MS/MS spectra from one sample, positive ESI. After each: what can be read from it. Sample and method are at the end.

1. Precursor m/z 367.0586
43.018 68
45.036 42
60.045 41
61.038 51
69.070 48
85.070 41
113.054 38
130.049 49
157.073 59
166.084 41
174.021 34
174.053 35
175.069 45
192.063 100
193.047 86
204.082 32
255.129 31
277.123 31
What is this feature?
By mass alone: 69.070 C5H9+, 60.045 C2H6NO+, 43.018 C2H3O+. Eluted at 6.1 min. Energy setting: 20.

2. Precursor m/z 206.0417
41.038 12
51.022 38 C4H3+ (loss of C6H5NO4)
53.038 28 C4H5+ (loss of C6H3NO4)
55.053 8
77.038 22 C6H5+ (loss of C4H3NO4)
79.040 7
104.048 16 C7H6N+ (loss of C3H2O4)
105.032 15 C7H5O+ (loss of C3H3NO3)
109.051 8
129.053 20
131.047 8 C9H7O+ (loss of CHNO3)
132.042 48 C8H6NO+ (loss of C2H2O3)
160.036 67
161.040 8
177.061 7
178.048 100 C9H8NO3+ (loss of CO)
189.074 9
206.042 9 precursor
What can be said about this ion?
Ion formula probably C10H8NO4+. Estimated probability 0.69. Eluted at 6.2 min. Energy setting: 20.
Possible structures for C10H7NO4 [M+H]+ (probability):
- xanthurenic acid, O=C(O)c1cc(O)c2cccc(O)c2n1, p=21%
- 6-hydroxykynurenic acid, O=C(O)c1cc(=O)c2cc(O)ccc2[nH]1, p=3%
- other, p=76%

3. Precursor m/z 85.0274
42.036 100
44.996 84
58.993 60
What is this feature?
Composition C4H5O2+; not identified further. A better scan would help confirm this. Much of the strong signal is not assigned to this ion. Eluted at 6.2 min. Energy setting: 20.

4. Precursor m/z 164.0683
43.017 94 C2H3O+ (loss of C7H7NO)
43.054 100 C3H7+ (loss of C6H3NO2)
51.023 48 C4H3+ (loss of C5H7NO2)
52.910 10
53.038 49 C4H5+ (loss of C5H5NO2)
55.017 62 C3H3O+ (loss of C6H7NO)
56.022 67
58.993 70
65.038 52 C5H5+ (loss of C4H5NO2)
74.974 10
75.919 10
79.990 10
93.996 10
95.047 58 C6H7O+ (loss of C3H3NO)
117.056 20
120.077 44
137.831 10
164.070 47 precursor
Best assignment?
Ion formula probably C9H10NO2+. A better scan would help confirm this. Estimated probability 0.85. Eluted at 6.2 min. Energy setting: 20.

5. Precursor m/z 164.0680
43.017 100 C2H3O+ (loss of C7H7NO)
44.025 9
45.047 9
51.009 9
51.022 38 C4H3+ (loss of C5H7NO2)
53.045 49
55.040 54
57.039 9
62.094 9
84.942 9
91.054 38 C7H7+ (loss of C2H3NO2)
95.073 54
110.059 53 C6H8NO+ (loss of C3H2O)
120.962 9
134.941 9
158.001 9
Identity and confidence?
Composition C9H10NO2+; not identified further. A better scan would help confirm this. Estimated probability 0.95. Eluted at 6.2 min. Energy setting: 20.
Possible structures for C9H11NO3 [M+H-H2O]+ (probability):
- Styramate, NC(=O)OCC(O)c1ccccc1, p=30%
- other, p=70%

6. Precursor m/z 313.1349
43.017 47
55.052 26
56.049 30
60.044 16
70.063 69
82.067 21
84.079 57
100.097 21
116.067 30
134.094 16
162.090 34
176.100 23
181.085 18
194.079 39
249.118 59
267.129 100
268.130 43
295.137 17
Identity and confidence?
Losses from the precursor: CH2O2 to 267.129, CH2O2 + H2O to 249.118. By mass alone: 84.079 C5H10N+, 70.063 C4H8N+, 60.044 C2H6NO+, 56.049 C3H6N+, 43.017 C2H3O+. Possible markers: 84.079 (lysine or pipecolate immonium), 70.063 (proline immonium). Eluted at 6.2 min. Energy setting: 20.

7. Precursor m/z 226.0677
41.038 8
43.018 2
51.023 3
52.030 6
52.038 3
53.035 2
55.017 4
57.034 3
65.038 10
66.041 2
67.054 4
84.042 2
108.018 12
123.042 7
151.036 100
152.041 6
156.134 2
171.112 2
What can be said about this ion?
Composition C10H12NO5+; not identified further. Much of the strong signal is not assigned to this ion. Eluted at 6.2 min. Energy setting: 20.

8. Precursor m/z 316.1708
44.050 21 C2H6N+
55.052 15 C4H7+
56.049 10 C3H6N+
57.033 36 C3H5O+
57.076 10
59.072 10
60.080 100 C3H10N+
85.028 54 C4H5O2+
86.033 12
123.008 13
129.101 15
130.064 11 C9H8N+ (loss of C6H18O6)
137.057 44
141.052 19
144.100 26 C7H14NO2+ (loss of C8H12O4)
210.127 12
211.092 11
316.170 95
What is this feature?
Ion formula probably C15H26NO6+. A better scan would help confirm this. Estimated probability 0.85. Eluted at 6.1 min. Energy setting: 20.

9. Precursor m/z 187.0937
41.037 47 C3H5+ (loss of C6H10O4)
43.018 11 C2H3O+ (loss of C7H12O3)
55.053 15 C4H7+ (loss of C5H8O4)
57.033 13 C3H5O+ (loss of C6H10O3)
57.069 100 C4H9+ (loss of C5H6O4)
69.032 11 C4H5O+ (loss of C5H10O3)
80.100 3
85.027 43 C4H5O2+ (loss of C5H10O2)
92.935 3
126.953 3
132.897 3
146.057 14
153.907 3
168.874 3
Which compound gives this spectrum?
Ion formula probably C9H15O4+. A better scan would help confirm this. Estimated probability 0.86. Eluted at 6.2 min. Energy setting: 20.

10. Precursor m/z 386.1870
43.018 29 C2H3O+
43.054 8 C3H7+
45.033 10 C2H5O+
54.008 9
73.027 8 C3H5O2+
83.059 11 C4H7N2+
95.059 25 C5H7N2+
112.085 23 C5H10N3+
113.087 10
146.058 17 C9H8NO+
151.073 10
163.073 10
177.072 8
189.064 8 C10H9N2O2+ (loss of C7H19NO5)
192.099 10
210.072 10 C5H12N3O6+ (loss of C12H16O)
210.157 100 C11H20N3O+ (loss of C6H8O6)
211.159 18
Which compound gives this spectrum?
C17H28N3O7+; most likely C17H27N3O7 as [M+H]+. No structure assigned. Class: Organooxygen compounds. A better scan would help confirm this. Estimated probability 0.74. Eluted at 6.1 min. Energy setting: 20.
Possible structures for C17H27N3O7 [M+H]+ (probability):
- CCCCCC(=O)NCCc1cncn1C1OC(C(=O)O)C(O)C(O)C1O (in silico), p=15%
- other, p=85%

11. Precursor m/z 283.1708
45.033 100 C2H5O+
46.036 3
57.069 2
70.064 2
74.004 1
89.058 9 C4H9O2+ (loss of C8H18O5)
112.030 1
120.080 2
133.084 6 C6H13O3+ (loss of C6H14O4)
153.001 1
156.080 1
162.019 2
225.020 1
242.049 2
Identity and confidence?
Likely Hexaethylene glycol, OCCOCCOCCOCCOCCOCCO (C12H26O7, [M+H]+). Class: Organooxygen compounds. Estimated probability 0.79. Eluted at 6.2 min. Energy setting: 20.
Possible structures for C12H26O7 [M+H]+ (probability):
- Hexaethylene glycol, OCCOCCOCCOCCOCCOCCO, p=79%
- other, p=21%

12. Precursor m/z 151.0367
41.039 21
43.016 15
43.022 14
45.034 19
51.022 36 C4H3+ (loss of C4H4O3)
51.029 19
52.030 77
53.001 29 C3HO+ (loss of C5H6O2)
53.037 60 C4H5+ (loss of C4H2O3)
54.042 19
55.017 46 C3H3O+ (loss of C5H4O2)
55.027 18
59.012 15 C2H3O2+ (loss of C6H4O)
63.022 25 C5H3+ (loss of C3H4O3)
65.038 100 C5H5+ (loss of C3H2O3)
78.033 20
108.019 13
109.025 16
Which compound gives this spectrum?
Ion formula probably C8H7O3+. Possibly formed in the source. Estimated probability 0.69. Eluted at 6.2 min. Energy setting: 20.

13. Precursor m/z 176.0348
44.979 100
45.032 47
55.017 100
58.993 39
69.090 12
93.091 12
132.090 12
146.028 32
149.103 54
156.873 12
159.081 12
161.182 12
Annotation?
By mass alone: 55.017 C3H3O+, 45.032 C2H5O+. Eluted at 6.1 min. Energy setting: 20.

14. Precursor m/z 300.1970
43.017 4 C2H3O+
45.033 100 C2H5O+
46.037 3
89.058 7 C4H9O2+
133.084 6 C6H13O3+ (loss of C6H17NO4)
283.173 1
Best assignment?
Likely Hexaethylene glycol, OCCOCCOCCOCCOCCOCCO (C12H26O7, [M+NH4]+). Estimated probability 0.88. Eluted at 6.2 min. Energy setting: 20.
Possible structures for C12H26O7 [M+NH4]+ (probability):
- Hexaethylene glycol, OCCOCCOCCOCCOCCOCCO, p=88%
- other, p=12%

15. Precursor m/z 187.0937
41.041 32
55.054 83 C4H7+ (loss of C5H8O4)
57.069 59 C4H9+ (loss of C5H6O4)
58.998 49
68.907 7
75.083 7
79.925 7
85.028 100 C4H5O2+ (loss of C5H10O2)
89.023 7 C3H5O3+ (loss of C6H10O)
93.936 7
115.051 29
118.062 37
121.062 28
141.034 30
141.905 7
Annotation?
Composition C9H15O4+; not identified further. A better scan would help confirm this. Estimated probability 0.90. Eluted at 6.1 min. Energy setting: 20.

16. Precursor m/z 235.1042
43.017 100 C2H3O+ (loss of C10H12N2O2)
44.024 36
44.048 48 C2H6N+ (loss of C10H9NO3)
51.023 42 C4H3+ (loss of C8H12N2O3)
55.018 38 C3H3O+ (loss of C9H12N2O2)
55.054 38 C4H7+ (loss of C8H8N2O3)
56.048 49 C3H6N+ (loss of C9H9NO3)
68.001 43
69.068 80 C5H9+ (loss of C7H6N2O3)
75.012 46
88.038 45 C3H6NO2+ (loss of C9H9NO)
113.059 36 C6H9O2+ (loss of C6H6N2O)
122.024 42 C6H4NO2+ (loss of C6H11NO)
160.074 40 C10H10NO+ (loss of C2H5NO2)
174.021 37
175.073 77 C11H11O2+ (loss of CH4N2O)
177.051 41
195.135 38
Annotation?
Ion formula probably C12H15N2O3+. A better scan would help confirm this. Estimated probability 0.81. Eluted at 6.1 min. Energy setting: 20.

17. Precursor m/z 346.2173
45.058 11
55.053 14 C4H7+
57.032 30 C3H5O+
60.080 46 C3H10N+
60.089 10
62.059 52 C2H8NO+
71.048 14 C4H7O+
85.027 18 C4H5O2+
105.065 12
107.084 19 C8H11+
136.037 11 C7H6NO2+
149.096 19 C10H13O+ (loss of C7H19NO5)
151.036 12 C8H7O3+ (loss of C9H25NO3)
153.050 10
167.103 15
172.035 33
222.067 10
346.218 100 precursor
Best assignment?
Ion formula probably C17H32NO6+. A better scan would help confirm this. Estimated probability 0.70. Eluted at 6.1 min. Energy setting: 20.

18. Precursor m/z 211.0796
42.033 100 C2H4N+ (loss of C6H7N3O3)
43.018 11 C2H3O+ (loss of C6H8N4O2)
44.012 11 CH2NO+ (loss of C7H9N3O2)
50.018 11
53.013 16 C2HN2+ (loss of C6H10N2O3)
56.048 24 C3H6N+ (loss of C5H5N3O3)
58.028 11 C2H4NO+ (loss of C6H7N3O2)
66.033 12 C4H4N+ (loss of C4H7N3O3)
68.036 19
69.070 18 C5H9+ (loss of C3H2N4O3)
83.023 11 C3H3N2O+ (loss of C5H8N2O2)
83.058 11 C4H7N2+ (loss of C4H4N2O3)
84.045 18 C4H6NO+ (loss of C4H5N3O2)
104.057 12
154.061 20 C6H8N3O2+ (loss of C2H3NO)
155.055 12 C5H7N4O2+ (loss of C3H4O)
196.057 39
211.080 83 precursor
What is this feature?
Tentatively 1,3,7-trimethyluric acid, Cn1c(=O)c2c(nc(O)n2C)n(C)c1=O (C8H10N4O3, [M+H]+). Estimated probability 0.61. Eluted at 6.1 min. Energy setting: 20.
Possible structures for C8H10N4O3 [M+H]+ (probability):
- 1,3,7-trimethyluric acid, Cn1c(=O)c2c(nc(O)n2C)n(C)c1=O, p=61%
- other, p=39%

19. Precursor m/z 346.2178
43.017 17 C2H3O+
43.055 17 C3H7+
44.049 6 C2H6N+
57.033 16 C3H5O+
57.069 7 C4H9+
60.080 49 C3H10N+
64.063 7
85.027 17 C4H5O2+
107.085 6 C8H11+
121.100 10 C9H13+
128.068 11 C6H10NO2+
129.064 7
144.100 6 C7H14NO2+
151.036 7
167.104 22
171.073 7
183.112 8
346.218 100 precursor
What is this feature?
Ion formula probably C17H32NO6+. A better scan would help confirm this. Estimated probability 0.70. Eluted at 6.2 min. Energy setting: 20.

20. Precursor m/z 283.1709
44.049 5
45.033 100 C2H5O+
70.028 3
71.082 2
73.063 4 C4H9O+
74.004 3
74.022 5
89.060 9 C4H9O2+ (loss of C8H18O5)
120.008 3
120.082 3
121.031 4
121.081 4
133.084 7 C6H13O3+ (loss of C6H14O4)
143.089 3
153.002 2
167.088 3
196.043 9
225.021 7
What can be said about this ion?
Tentatively Hexaethylene glycol, OCCOCCOCCOCCOCCOCCO (C12H26O7, [M+H]+). Class: Organooxygen compounds. A better scan would help confirm this. Estimated probability 0.68. Eluted at 6.1 min. Energy setting: 20.
Possible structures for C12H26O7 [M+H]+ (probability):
- Hexaethylene glycol, OCCOCCOCCOCCOCCOCCO, p=68%
- other, p=32%

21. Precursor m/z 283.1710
42.033 3
43.055 3
45.033 100 C2H5O+
46.029 2
46.036 3
46.064 3
89.059 9 C4H9O2+ (loss of C8H18O5)
99.023 2
117.055 2
120.078 3
121.075 3
130.049 4
132.042 2
133.083 5
153.000 5
196.042 10
225.024 4
242.049 7
Which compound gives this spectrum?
Likely Hexaethylene glycol, OCCOCCOCCOCCOCCOCCO (C12H26O7, [M+H]+). Class: Organooxygen compounds. Estimated probability 0.76. Eluted at 6.2 min. Energy setting: 20.
Possible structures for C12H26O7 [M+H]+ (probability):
- Hexaethylene glycol, OCCOCCOCCOCCOCCOCCO, p=76%
- other, p=24%

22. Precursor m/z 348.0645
65.037 24
69.068 22 C5H9+
74.023 24 C2H4NO2+
75.042 24 C3H7O2+
91.057 24
121.103 20
127.075 27 C7H11O2+
135.076 20
137.057 52
142.068 26
148.074 20
150.099 24
155.068 33
168.105 21
172.035 100 C8H7NNaO2+ (loss of C6H8O6)
204.031 20
215.151 23
228.183 22
Best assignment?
Ion formula probably C14H15NNaO8+. This ion alone may not settle the call. Estimated probability 0.67. Eluted at 6.1 min. Energy setting: 20.

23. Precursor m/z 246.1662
41.038 2
44.049 2
45.057 1
57.033 4
57.069 22 C4H9+ (loss of C8H15NO4)
58.072 2
60.080 39 C3H10N+ (loss of C9H14O4)
61.084 1
85.027 100 C4H5O2+ (loss of C8H19NO2)
85.064 1
86.031 3
144.100 2
187.094 14 C9H15O4+ (loss of C3H9N)
246.166 17 precursor
Identity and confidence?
Composition C12H24NO4+; not identified further. A better scan would help confirm this. Estimated probability 0.92. Eluted at 6.2 min. Energy setting: 20.

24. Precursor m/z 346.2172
41.038 16 C3H5+
44.049 31 C2H6N+
55.053 30 C4H7+
57.032 62 C3H5O+
57.069 18 C4H9+
59.072 18
60.080 18 C3H10N+
60.087 13
70.064 18 C4H8N+
100.074 14 C5H10NO+
107.071 14 C4H11O3+
130.084 14 C6H12NO2+
137.057 20 C8H9O2+
167.102 14
171.097 28
175.965 13
236.066 14
346.217 100 precursor
Which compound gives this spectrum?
Ion formula probably C17H32NO6+. A better scan would help confirm this. Estimated probability 0.69. Eluted at 6.2 min. Energy setting: 20.

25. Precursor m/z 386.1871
41.044 5
45.033 5 C2H5O+
57.032 7
62.060 5 C2H8NO+
71.086 7 C5H11+
95.058 16 C5H7N2+
112.086 17 C5H10N3+
121.027 8 C7H5O2+
122.029 9
131.072 5
133.086 4 C6H13O3+
145.064 5 C10H9O+
154.055 5
195.063 7 C10H11O4+ (loss of C7H17N3O3)
208.094 8
210.045 5
210.158 100 C11H20N3O+ (loss of C6H8O6)
211.161 13
Annotation?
C17H28N3O7+; most likely C17H27N3O7 as [M+H]+. No structure assigned. Class: Organooxygen compounds. A better scan would help confirm this. Estimated probability 0.73. Eluted at 6.2 min. Energy setting: 20.
Possible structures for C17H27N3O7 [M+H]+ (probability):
- CCCCCC(=O)NCCc1cncn1C1OC(C(=O)O)C(O)C(O)C1O (in silico), p=15%
- other, p=85%

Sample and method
Organism: Homo sapiens
Instrument: Bruker TIMS tof MS
Study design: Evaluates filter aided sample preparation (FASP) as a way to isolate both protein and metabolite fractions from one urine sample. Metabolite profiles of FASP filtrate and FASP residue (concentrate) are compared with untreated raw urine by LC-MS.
Extract: FASP filtrate
Material: urine
Sample metadata: chromatography: Reversed phase; Bruker Intensity Solo 1.8 C18-2 (2.1 × 100 mm 1.8 μm 90 Å); sample source: Urine; factor: Metabolite peak Area
Data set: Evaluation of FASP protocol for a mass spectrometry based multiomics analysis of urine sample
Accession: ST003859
